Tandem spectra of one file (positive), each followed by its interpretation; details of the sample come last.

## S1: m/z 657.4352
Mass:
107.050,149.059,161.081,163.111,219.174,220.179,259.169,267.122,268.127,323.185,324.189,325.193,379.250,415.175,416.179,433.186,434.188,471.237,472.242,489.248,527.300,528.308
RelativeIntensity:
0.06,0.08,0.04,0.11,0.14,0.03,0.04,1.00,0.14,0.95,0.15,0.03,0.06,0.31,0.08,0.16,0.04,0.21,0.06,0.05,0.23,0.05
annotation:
C7H7O+,C9H9O2+,-,C11H15O+,C15H23O+,-,-,C14H19O5+,-,C18H27O5+,-,-,C22H35O5+,C23H27O7+,-,C23H29O8+,-,C27H35O7+ (loss of C12H26O),-,C27H37O8+ (loss of C12H24),C31H43O7+ (loss of C8H18O),-
Interpretation: Tentatively CC(C)(C)c1cc(CCC(=O)OCC(CO)(CO)COC(=O)CCc2cc(C(C)(C)C)c(O)c(C(C)(C)C)c2)cc(C(C)(C)C)c1O (C39H60O8, [M+H]+). Class: Benzene and substituted derivatives. Retention time: 8.6 min.
Candidates for C39H60O8 [M+H]+, with the chance of each: CC(C)(C)c1cc(CCC(=O)OCC(CO)(CO)COC(=O)CCc2cc(C(C)(C)C)c(O)c(C(C)(C)C)c2)cc(C(C)(C)C)c1O: 0.65; CC(C)(C)c1cc(CCC(=O)OCC(C)(COC(=O)CCc2cc(C(C)(C)C)c(O)c(C(C)(C)C)c2)C(O)O)cc(C(C)(C)C)c1O: 0.07; other: 0.28

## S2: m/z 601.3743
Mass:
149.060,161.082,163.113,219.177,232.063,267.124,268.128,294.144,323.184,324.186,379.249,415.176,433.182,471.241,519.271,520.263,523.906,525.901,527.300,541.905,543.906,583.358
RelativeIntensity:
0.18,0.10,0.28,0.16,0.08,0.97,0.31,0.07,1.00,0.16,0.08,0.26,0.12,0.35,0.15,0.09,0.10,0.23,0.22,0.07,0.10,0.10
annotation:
C9H9O2+,-,-,-,-,C14H19O5+,-,-,C18H27O5+,-,C22H35O5+,C23H27O7+ (loss of C12H26O),C23H29O8+ (loss of C12H24),-,-,-,-,-,C31H43O7+ (loss of C4H10O),-,-,C35H51O7+ (loss of H2O)
Interpretation: Ion C35H53O8+, likely [M+H]+ of C35H52O8; structure open. Class: Benzene and substituted derivatives. Retention time: 8.6 min.
Candidates for C35H52O8 [M+H]+, with the chance of each: CC(C)(C)c1cc(CCC(=O)OCC(CO)(CO)COC(=O)CCc2cc(C(C)(C)C)c(O)c(C(C)(C)C)c2)ccc1O (in silico): 0.12; other: 0.88

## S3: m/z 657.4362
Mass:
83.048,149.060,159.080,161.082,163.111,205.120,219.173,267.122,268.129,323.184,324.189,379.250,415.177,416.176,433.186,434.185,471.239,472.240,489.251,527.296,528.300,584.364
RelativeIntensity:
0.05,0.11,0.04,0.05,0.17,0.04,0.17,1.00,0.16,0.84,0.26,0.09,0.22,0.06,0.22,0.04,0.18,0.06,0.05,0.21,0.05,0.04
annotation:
C5H7O+,C9H9O2+,-,-,C11H15O+,-,C15H23O+,C14H19O5+,-,C18H27O5+,-,C22H35O5+,C23H27O7+,-,C23H29O8+,-,C27H35O7+ (loss of C12H26O),-,C27H37O8+ (loss of C12H24),C31H43O7+ (loss of C8H18O),-,-
Interpretation: Tentatively CC(C)(C)c1cc(CCC(=O)OCC(CO)(CO)COC(=O)CCc2cc(C(C)(C)C)c(O)c(C(C)(C)C)c2)cc(C(C)(C)C)c1O (C39H60O8, [M+H]+). Class: Benzene and substituted derivatives. Retention time: 8.6 min.
Candidates for C39H60O8 [M+H]+, with the chance of each: CC(C)(C)c1cc(CCC(=O)OCC(CO)(CO)COC(=O)CCc2cc(C(C)(C)C)c(O)c(C(C)(C)C)c2)cc(C(C)(C)C)c1O: 0.64; CC(C)(C)c1cc(CCC(=O)OCC(C)(COC(=O)CCc2cc(C(C)(C)C)c(O)c(C(C)(C)C)c2)C(O)O)cc(C(C)(C)C)c1O: 0.07; other: 0.29

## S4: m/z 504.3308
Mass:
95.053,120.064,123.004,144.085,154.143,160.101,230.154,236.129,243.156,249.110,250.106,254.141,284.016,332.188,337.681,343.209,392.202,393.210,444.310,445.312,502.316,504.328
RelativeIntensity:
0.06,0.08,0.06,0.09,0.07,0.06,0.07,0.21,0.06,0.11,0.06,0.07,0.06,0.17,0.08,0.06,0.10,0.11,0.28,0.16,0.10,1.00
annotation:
-,C4H10NO3+,C4H4NaO3+,-,-,-,C15H20NO+,C13H18NO3+,C11H24NaO4+,-,-,-,-,-,-,-,C19H31NNaO6+ (loss of C8H16),-,-,-,-,C27H47NNaO6+ precursor
Interpretation: Ion C27H47NNaO6+, likely [M+Na]+ of C27H47NO6; structure open. This scan alone may not settle the call. Retention time: 8.8 min.

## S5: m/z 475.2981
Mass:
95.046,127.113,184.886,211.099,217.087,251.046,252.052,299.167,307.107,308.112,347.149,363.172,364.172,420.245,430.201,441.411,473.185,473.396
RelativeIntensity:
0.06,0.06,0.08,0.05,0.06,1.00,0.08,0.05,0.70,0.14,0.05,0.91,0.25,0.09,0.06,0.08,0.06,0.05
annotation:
-,-,-,-,-,C12H12O4P+,-,-,C16H20O4P+ (loss of C12H24),-,-,C20H28O4P+ (loss of C8H16),-,-,-,-,-,-
Interpretation: Ion C28H44O4P+, likely [M+H]+ of C28H43O4P; structure open. Class: Organic phosphoric acids and derivatives. Retention time: 9.2 min.
Candidates for C28H43O4P [M+H]+, with the chance of each: bis(2,4-ditert-butylphenyl) hydrogen phosphate, CC(C)(C)c1ccc(OP(=O)(O)Oc2ccc(C(C)(C)C)cc2C(C)(C)C)c(C(C)(C)C)c1: 0.30; bis(2,6-ditert-butylphenyl) hydrogen phosphate, CC(C)(C)c1cccc(C(C)(C)C)c1OP(=O)(O)Oc1c(C(C)(C)C)cccc1C(C)(C)C: 0.07; CC(C)(C)CC(C)(C)c1ccc(OP(=O)(O)Oc2ccc(C(C)(C)CC(C)(C)C)cc2)cc1: 0.04; bis(3,5-ditert-butylphenyl) hydrogen phosphate, CC(C)(C)c1cc(OP(=O)(O)Oc2cc(C(C)(C)C)cc(C(C)(C)C)c2)cc(C(C)(C)C)c1: 0.03; other: 0.56

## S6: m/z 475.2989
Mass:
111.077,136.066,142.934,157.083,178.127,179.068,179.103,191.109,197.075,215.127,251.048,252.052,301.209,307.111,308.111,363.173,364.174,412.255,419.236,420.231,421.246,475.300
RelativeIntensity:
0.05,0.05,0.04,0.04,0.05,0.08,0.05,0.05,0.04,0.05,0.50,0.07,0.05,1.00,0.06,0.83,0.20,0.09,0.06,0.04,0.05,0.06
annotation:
-,-,-,-,-,-,-,-,-,-,-,-,-,C16H20O4P+ (loss of C12H24),-,C20H28O4P+ (loss of C8H16),-,-,C24H36O4P+ (loss of C4H8),-,-,C28H44O4P+ precursor
Interpretation: Ion C28H44O4P+, likely [M+H]+ of C28H43O4P; structure open. Class: Organic phosphoric acids and derivatives. Retention time: 9.3 min.
Candidates for C28H43O4P [M+H]+, with the chance of each: bis(2,4-ditert-butylphenyl) hydrogen phosphate, CC(C)(C)c1ccc(OP(=O)(O)Oc2ccc(C(C)(C)C)cc2C(C)(C)C)c(C(C)(C)C)c1: 0.30; bis(2,6-ditert-butylphenyl) hydrogen phosphate, CC(C)(C)c1cccc(C(C)(C)C)c1OP(=O)(O)Oc1c(C(C)(C)C)cccc1C(C)(C)C: 0.07; CC(C)(C)CC(C)(C)c1ccc(OP(=O)(O)Oc2ccc(C(C)(C)CC(C)(C)C)cc2)cc1: 0.04; bis(3,5-ditert-butylphenyl) hydrogen phosphate, CC(C)(C)c1cc(OP(=O)(O)Oc2cc(C(C)(C)C)cc(C(C)(C)C)c2)cc(C(C)(C)C)c1: 0.03; other: 0.56

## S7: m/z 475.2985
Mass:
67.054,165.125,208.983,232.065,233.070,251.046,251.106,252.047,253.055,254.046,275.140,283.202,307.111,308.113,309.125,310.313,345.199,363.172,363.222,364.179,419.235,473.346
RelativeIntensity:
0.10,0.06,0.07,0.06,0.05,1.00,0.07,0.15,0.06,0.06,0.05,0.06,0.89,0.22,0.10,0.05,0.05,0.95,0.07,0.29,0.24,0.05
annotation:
C5H7+,-,-,-,-,C12H12O4P+,-,-,-,-,C13H24O4P+,C13H32O4P+ (loss of C15H12),C16H20O4P+ (loss of C12H24),-,C16H22O4P+ (loss of C12H22),-,-,C20H28O4P+ (loss of C8H16),-,-,C24H36O4P+ (loss of C4H8),-
Interpretation: Ion C28H44O4P+, likely [M+H]+ of C28H43O4P; structure open. Class: Organic phosphoric acids and derivatives. Retention time: 9.3 min.
Candidates for C28H43O4P [M+H]+, with the chance of each: bis(2,4-ditert-butylphenyl) hydrogen phosphate, CC(C)(C)c1ccc(OP(=O)(O)Oc2ccc(C(C)(C)C)cc2C(C)(C)C)c(C(C)(C)C)c1: 0.30; bis(2,6-ditert-butylphenyl) hydrogen phosphate, CC(C)(C)c1cccc(C(C)(C)C)c1OP(=O)(O)Oc1c(C(C)(C)C)cccc1C(C)(C)C: 0.07; CC(C)(C)CC(C)(C)c1ccc(OP(=O)(O)Oc2ccc(C(C)(C)CC(C)(C)C)cc2)cc1: 0.04; bis(3,5-ditert-butylphenyl) hydrogen phosphate, CC(C)(C)c1cc(OP(=O)(O)Oc2cc(C(C)(C)C)cc(C(C)(C)C)c2)cc(C(C)(C)C)c1: 0.03; other: 0.56

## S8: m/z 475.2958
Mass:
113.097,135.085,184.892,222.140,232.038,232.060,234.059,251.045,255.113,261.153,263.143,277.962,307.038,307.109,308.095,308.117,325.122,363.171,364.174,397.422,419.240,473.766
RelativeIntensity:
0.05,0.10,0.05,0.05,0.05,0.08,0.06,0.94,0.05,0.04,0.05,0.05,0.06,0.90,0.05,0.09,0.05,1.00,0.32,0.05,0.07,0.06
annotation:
C7H13O+,-,-,-,-,-,-,C12H12O4P+,C13H20O3P+,-,-,-,-,C16H20O4P+ (loss of C12H24),-,-,-,C20H28O4P+ (loss of C8H16),-,-,-,-
Interpretation: Ion C28H44O4P+, likely [M+H]+ of C28H43O4P; structure open. Class: Organic phosphoric acids and derivatives. Retention time: 9.5 min.
Candidates for C28H43O4P [M+H]+, with the chance of each: bis(2,4-ditert-butylphenyl) hydrogen phosphate, CC(C)(C)c1ccc(OP(=O)(O)Oc2ccc(C(C)(C)C)cc2C(C)(C)C)c(C(C)(C)C)c1: 0.30; bis(2,6-ditert-butylphenyl) hydrogen phosphate, CC(C)(C)c1cccc(C(C)(C)C)c1OP(=O)(O)Oc1c(C(C)(C)C)cccc1C(C)(C)C: 0.07; CC(C)(C)CC(C)(C)c1ccc(OP(=O)(O)Oc2ccc(C(C)(C)CC(C)(C)C)cc2)cc1: 0.04; bis(3,5-ditert-butylphenyl) hydrogen phosphate, CC(C)(C)c1cc(OP(=O)(O)Oc2cc(C(C)(C)C)cc(C(C)(C)C)c2)cc(C(C)(C)C)c1: 0.03; other: 0.56

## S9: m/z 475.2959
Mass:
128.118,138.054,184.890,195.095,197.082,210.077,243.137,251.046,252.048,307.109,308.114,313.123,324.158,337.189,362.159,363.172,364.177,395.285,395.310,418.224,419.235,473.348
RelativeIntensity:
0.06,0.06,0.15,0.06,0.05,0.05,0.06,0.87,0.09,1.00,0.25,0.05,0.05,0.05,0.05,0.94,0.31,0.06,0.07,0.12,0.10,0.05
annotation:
-,-,-,-,-,-,-,C12H12O4P+,-,C16H20O4P+ (loss of C12H24),-,-,-,C19H30O3P+ (loss of C9H14O),-,C20H28O4P+ (loss of C8H16),-,-,-,-,C24H36O4P+ (loss of C4H8),-
Interpretation: Ion C28H44O4P+, likely [M+H]+ of C28H43O4P; structure open. Class: Organic phosphoric acids and derivatives. Retention time: 9.6 min.
Candidates for C28H43O4P [M+H]+, with the chance of each: bis(2,4-ditert-butylphenyl) hydrogen phosphate, CC(C)(C)c1ccc(OP(=O)(O)Oc2ccc(C(C)(C)C)cc2C(C)(C)C)c(C(C)(C)C)c1: 0.30; bis(2,6-ditert-butylphenyl) hydrogen phosphate, CC(C)(C)c1cccc(C(C)(C)C)c1OP(=O)(O)Oc1c(C(C)(C)C)cccc1C(C)(C)C: 0.07; CC(C)(C)CC(C)(C)c1ccc(OP(=O)(O)Oc2ccc(C(C)(C)CC(C)(C)C)cc2)cc1: 0.04; bis(3,5-ditert-butylphenyl) hydrogen phosphate, CC(C)(C)c1cc(OP(=O)(O)Oc2cc(C(C)(C)C)cc(C(C)(C)C)c2)cc(C(C)(C)C)c1: 0.03; other: 0.56

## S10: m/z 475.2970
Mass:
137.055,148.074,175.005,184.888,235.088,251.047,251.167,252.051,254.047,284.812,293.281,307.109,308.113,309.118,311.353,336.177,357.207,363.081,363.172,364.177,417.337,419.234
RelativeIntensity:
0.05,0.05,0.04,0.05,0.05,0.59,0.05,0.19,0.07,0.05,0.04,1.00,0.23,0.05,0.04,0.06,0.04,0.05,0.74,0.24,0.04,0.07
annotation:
-,-,-,-,-,-,-,-,-,-,-,C16H20O4P+ (loss of C12H24),-,-,-,-,-,-,C20H28O4P+ (loss of C8H16),-,-,C24H36O4P+ (loss of C4H8)
Interpretation: Ion C28H44O4P+, likely [M+H]+ of C28H43O4P; structure open. Class: Organic phosphoric acids and derivatives. Retention time: 9.6 min.
Candidates for C28H43O4P [M+H]+, with the chance of each: bis(2,4-ditert-butylphenyl) hydrogen phosphate, CC(C)(C)c1ccc(OP(=O)(O)Oc2ccc(C(C)(C)C)cc2C(C)(C)C)c(C(C)(C)C)c1: 0.30; bis(2,6-ditert-butylphenyl) hydrogen phosphate, CC(C)(C)c1cccc(C(C)(C)C)c1OP(=O)(O)Oc1c(C(C)(C)C)cccc1C(C)(C)C: 0.07; CC(C)(C)CC(C)(C)c1ccc(OP(=O)(O)Oc2ccc(C(C)(C)CC(C)(C)C)cc2)cc1: 0.04; bis(3,5-ditert-butylphenyl) hydrogen phosphate, CC(C)(C)c1cc(OP(=O)(O)Oc2cc(C(C)(C)C)cc(C(C)(C)C)c2)cc(C(C)(C)C)c1: 0.03; other: 0.56

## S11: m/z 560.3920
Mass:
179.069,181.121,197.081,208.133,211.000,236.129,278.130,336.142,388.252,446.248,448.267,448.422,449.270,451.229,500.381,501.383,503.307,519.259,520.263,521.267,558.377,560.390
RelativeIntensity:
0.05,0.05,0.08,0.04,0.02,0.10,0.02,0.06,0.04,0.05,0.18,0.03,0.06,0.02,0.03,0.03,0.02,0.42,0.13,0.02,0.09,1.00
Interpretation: Tentative composition C33H54NO6+. This scan alone may not settle the call. Retention time: 9.7 min.

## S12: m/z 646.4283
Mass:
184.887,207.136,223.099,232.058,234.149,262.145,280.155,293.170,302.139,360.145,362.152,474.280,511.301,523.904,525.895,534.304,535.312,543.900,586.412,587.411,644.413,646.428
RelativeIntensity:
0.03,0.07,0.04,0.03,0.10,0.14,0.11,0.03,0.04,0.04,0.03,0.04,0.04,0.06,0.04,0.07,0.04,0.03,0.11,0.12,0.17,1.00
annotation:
-,-,-,-,C14H20NO2+,C15H20NO3+,C15H22NO4+,C15H26NaO4+,C17H20NO4+,-,-,C25H41NNaO6+ (loss of C10H20O2),-,-,-,C27H45NNaO8+ (loss of C8H16),-,-,C35H56NO6+ (loss of H5NaO2),-,-,C35H61NNaO8+ precursor
Interpretation: Tentative composition C35H61NNaO8+. This scan alone may not settle the call. Retention time: 9.7 min.

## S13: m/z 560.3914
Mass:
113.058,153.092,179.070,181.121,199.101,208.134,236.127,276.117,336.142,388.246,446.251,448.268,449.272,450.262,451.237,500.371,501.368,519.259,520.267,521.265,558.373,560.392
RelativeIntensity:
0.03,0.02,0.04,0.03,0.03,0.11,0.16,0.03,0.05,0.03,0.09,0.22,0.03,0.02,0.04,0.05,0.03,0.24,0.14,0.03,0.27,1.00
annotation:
C6H9O2+,C9H13O2+,C10H11O3+,C11H17O2+,-,C12H18NO2+,C13H18NO3+,-,C17H22NO6+,C23H34NO4+ (loss of C10H20O2),C25H36NO6+ (loss of C8H18),C25H38NO6+ (loss of C8H16),-,-,-,C31H50NO4+ (loss of C2H4O2),-,-,-,-,-,C33H54NO6+ precursor
Interpretation: Tentative composition C33H54NO6+. This scan alone may not settle the call. Retention time: 9.7 min.

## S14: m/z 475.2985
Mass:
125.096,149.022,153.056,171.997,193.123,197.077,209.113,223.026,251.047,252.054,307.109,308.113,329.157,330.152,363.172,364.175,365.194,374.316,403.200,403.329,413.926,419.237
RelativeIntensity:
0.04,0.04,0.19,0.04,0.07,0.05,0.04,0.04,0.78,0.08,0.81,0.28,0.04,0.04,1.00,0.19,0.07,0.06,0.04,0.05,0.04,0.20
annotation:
-,-,-,-,-,-,-,-,-,-,C16H20O4P+ (loss of C12H24),-,-,-,C20H28O4P+ (loss of C8H16),-,-,-,-,-,-,-
Interpretation: Ion C28H44O4P+, likely [M+H]+ of C28H43O4P; structure open. Class: Organic phosphoric acids and derivatives. Retention time: 9.7 min.
Candidates for C28H43O4P [M+H]+, with the chance of each: bis(2,4-ditert-butylphenyl) hydrogen phosphate, CC(C)(C)c1ccc(OP(=O)(O)Oc2ccc(C(C)(C)C)cc2C(C)(C)C)c(C(C)(C)C)c1: 0.30; bis(2,6-ditert-butylphenyl) hydrogen phosphate, CC(C)(C)c1cccc(C(C)(C)C)c1OP(=O)(O)Oc1c(C(C)(C)C)cccc1C(C)(C)C: 0.07; CC(C)(C)CC(C)(C)c1ccc(OP(=O)(O)Oc2ccc(C(C)(C)CC(C)(C)C)cc2)cc1: 0.04; bis(3,5-ditert-butylphenyl) hydrogen phosphate, CC(C)(C)c1cc(OP(=O)(O)Oc2cc(C(C)(C)C)cc(C(C)(C)C)c2)cc(C(C)(C)C)c1: 0.03; other: 0.56

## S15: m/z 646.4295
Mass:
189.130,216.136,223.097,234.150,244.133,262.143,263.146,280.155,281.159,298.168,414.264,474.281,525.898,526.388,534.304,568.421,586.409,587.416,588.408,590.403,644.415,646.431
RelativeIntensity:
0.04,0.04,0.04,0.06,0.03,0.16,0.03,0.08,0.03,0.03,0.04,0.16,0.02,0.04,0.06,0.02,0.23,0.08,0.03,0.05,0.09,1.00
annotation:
-,-,C12H15O4+,C14H20NO2+,C15H18NO2+,-,-,C15H22NO4+,-,-,C23H37NNaO4+,C25H41NNaO6+ (loss of C10H20O2),-,-,C27H45NNaO8+ (loss of C8H16),-,-,-,-,-,-,C35H61NNaO8+ precursor
Interpretation: Tentative composition C35H61NNaO8+. Retention time: 9.7 min.

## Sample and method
Mass spectrometer: impact
Setting: static 24-well plate, 37 C
Run type: medium control
Medium: SCFM1 artificial sputum medium
Time: 72 h
Dataset: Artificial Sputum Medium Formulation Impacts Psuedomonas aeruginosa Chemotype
